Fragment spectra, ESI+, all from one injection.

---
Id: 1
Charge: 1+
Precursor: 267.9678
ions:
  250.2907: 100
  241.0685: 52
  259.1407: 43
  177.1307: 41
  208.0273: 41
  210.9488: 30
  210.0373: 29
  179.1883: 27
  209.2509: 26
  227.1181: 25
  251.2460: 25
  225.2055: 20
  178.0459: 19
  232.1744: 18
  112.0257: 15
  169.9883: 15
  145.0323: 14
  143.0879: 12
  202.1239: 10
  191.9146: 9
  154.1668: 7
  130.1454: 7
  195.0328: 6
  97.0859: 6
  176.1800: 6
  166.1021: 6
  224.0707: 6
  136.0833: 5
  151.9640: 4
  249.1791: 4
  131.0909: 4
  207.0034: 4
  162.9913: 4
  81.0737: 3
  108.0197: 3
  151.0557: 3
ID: Likely inorganic or metal-containing ion. A better scan would help confirm this. Confidence 0.78. Retention 87 s.

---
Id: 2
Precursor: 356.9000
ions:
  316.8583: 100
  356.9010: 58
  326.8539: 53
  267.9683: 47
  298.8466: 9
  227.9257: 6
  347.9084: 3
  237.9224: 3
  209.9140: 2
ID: Likely inorganic or metal-containing ion. Confidence 0.80. Retention 97 s.

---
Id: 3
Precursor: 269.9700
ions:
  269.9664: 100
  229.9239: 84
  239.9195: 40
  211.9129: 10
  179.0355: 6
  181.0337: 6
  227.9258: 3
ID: Likely inorganic or metal-containing ion. Confidence 0.80. Retention 105 s.

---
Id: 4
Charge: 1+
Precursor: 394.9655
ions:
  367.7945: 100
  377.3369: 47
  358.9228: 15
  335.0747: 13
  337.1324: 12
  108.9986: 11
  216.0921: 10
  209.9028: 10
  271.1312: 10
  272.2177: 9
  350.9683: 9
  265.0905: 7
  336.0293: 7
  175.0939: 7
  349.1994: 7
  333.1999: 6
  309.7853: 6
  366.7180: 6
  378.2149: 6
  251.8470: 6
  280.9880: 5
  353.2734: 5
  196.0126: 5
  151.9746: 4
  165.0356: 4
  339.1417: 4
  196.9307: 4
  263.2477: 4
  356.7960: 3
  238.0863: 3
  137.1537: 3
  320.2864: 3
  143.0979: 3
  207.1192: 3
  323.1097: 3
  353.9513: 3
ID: Likely inorganic or metal-containing ion. A better scan would help confirm this. Confidence 0.78. Retention 108 s.

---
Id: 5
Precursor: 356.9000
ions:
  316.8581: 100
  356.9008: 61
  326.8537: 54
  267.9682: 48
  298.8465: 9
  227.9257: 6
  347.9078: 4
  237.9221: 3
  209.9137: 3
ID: Likely inorganic or metal-containing ion. Confidence 0.80. Retention 123 s.

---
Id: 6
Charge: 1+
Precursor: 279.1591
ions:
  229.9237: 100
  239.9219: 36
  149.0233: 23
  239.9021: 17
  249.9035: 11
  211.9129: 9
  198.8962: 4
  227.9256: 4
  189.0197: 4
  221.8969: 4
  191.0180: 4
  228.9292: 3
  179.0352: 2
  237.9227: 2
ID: Best ion formula, uncertain: C16H23O4+. Much of the strong signal is not assigned to this ion. Retention 128 s.

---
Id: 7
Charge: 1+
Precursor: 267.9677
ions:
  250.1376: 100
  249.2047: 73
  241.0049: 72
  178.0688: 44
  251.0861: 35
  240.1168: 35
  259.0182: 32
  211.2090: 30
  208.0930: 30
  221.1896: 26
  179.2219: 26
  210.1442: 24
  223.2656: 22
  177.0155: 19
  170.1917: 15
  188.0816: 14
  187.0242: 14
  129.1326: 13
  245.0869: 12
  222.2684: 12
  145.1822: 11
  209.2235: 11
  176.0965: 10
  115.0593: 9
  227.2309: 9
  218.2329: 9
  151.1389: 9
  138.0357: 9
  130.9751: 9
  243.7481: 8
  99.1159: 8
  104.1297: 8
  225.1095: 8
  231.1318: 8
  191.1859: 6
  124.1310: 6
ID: Likely inorganic or metal-containing ion. A better scan would help confirm this. Confidence 0.78. Retention 131 s.

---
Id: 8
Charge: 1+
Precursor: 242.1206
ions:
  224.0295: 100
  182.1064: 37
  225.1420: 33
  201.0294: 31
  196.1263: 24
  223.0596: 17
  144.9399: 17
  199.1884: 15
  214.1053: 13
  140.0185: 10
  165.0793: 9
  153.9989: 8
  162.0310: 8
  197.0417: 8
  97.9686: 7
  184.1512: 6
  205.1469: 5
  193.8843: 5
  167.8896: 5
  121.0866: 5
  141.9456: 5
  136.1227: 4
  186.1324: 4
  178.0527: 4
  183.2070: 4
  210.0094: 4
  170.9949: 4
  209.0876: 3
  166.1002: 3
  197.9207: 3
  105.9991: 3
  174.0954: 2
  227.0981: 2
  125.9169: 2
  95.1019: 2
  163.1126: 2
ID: Best ion formula, uncertain: C12H20NO2S+. A better scan would help confirm this. Much of the strong signal is not assigned to this ion. Retention 134 s.

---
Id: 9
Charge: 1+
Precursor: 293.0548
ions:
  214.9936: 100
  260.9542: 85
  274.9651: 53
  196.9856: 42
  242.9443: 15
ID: Likely inorganic or metal-containing ion. Confidence 0.80. Retention 139 s.

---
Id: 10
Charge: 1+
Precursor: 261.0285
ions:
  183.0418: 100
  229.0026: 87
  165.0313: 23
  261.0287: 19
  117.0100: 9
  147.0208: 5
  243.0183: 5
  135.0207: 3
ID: Likely metal adduct ion. Confidence 0.72. Retention 142 s.

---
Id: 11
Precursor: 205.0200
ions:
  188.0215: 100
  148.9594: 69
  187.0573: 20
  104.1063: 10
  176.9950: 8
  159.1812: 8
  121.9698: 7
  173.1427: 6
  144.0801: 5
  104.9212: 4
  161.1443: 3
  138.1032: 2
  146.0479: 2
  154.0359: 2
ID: Unknown. Retention 152 s.

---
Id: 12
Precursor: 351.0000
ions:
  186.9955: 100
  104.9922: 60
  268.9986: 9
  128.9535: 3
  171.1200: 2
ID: Probably not a sample metabolite as such: salt cluster ion, C8H12O8Na5+. Confidence 0.97. Retention 161 s.

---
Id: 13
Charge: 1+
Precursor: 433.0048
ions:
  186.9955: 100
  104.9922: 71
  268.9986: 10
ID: Probably not a sample metabolite as such: salt cluster ion, C10H15O10Na6+. Confidence 0.87. Retention 161 s.

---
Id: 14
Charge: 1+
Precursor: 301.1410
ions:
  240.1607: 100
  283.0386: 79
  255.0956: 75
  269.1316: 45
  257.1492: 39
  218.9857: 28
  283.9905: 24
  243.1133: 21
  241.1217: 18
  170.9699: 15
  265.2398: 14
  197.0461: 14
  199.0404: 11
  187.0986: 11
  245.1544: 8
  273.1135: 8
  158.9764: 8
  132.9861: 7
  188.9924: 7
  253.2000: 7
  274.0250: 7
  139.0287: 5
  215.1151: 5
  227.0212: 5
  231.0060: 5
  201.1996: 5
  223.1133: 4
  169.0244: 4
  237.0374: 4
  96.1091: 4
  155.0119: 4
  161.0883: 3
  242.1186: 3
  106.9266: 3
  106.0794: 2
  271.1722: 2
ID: Best ion formula, uncertain: C16H22NaO4+. A better scan would help confirm this. Much of the strong signal is not assigned to this ion. Retention 164 s.

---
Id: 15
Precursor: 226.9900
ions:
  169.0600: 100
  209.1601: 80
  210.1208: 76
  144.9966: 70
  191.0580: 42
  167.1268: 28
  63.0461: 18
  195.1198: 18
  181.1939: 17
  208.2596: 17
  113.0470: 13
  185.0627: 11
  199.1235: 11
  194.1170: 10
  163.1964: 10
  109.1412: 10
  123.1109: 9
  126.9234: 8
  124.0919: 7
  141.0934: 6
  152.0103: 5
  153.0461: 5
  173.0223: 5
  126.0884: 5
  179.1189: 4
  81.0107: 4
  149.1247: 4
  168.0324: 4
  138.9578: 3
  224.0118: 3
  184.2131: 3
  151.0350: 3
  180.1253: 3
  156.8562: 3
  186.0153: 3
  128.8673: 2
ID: Likely inorganic or metal-containing ion. A better scan would help confirm this. Confidence 0.78. Retention 169 s.

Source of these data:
Instrument: LTQ Velos ETD
Study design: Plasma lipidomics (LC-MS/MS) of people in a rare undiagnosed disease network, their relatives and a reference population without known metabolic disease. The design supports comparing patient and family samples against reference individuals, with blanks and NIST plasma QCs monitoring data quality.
Run type: pooled QC
Method: LC-MS/MS lipidomics positive mode
Dataset: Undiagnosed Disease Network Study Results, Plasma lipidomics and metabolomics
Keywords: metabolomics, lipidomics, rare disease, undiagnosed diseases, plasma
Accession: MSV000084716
